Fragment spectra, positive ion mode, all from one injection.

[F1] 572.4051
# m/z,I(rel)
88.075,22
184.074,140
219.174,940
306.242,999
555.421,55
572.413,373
Tentative formulas, best first: C33H54N3O5+ 0.09. Elutes at 1.2 min.

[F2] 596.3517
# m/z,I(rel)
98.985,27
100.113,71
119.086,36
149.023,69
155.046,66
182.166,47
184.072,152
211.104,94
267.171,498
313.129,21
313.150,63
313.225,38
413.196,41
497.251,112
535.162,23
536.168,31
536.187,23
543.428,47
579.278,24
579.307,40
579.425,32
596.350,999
Fragments with one fitting formula: 119.086 C9H11+, 100.113 C6H14N+. Elutes at 1.0 min.

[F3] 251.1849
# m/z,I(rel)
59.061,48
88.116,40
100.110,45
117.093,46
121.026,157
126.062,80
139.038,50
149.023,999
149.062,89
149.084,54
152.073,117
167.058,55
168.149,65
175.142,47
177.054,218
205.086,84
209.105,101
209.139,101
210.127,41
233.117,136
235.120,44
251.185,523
Tentative composition C12H27O5+. The call may need more than this one scan. Some main peaks are unassigned, so the spectrum may be mixed. Elutes at 0.1 min.

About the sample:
Source: Homo sapiens
Clinical group: healthy control
Material: plasma
Method: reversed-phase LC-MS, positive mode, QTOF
Treatment: peak exercise
Project: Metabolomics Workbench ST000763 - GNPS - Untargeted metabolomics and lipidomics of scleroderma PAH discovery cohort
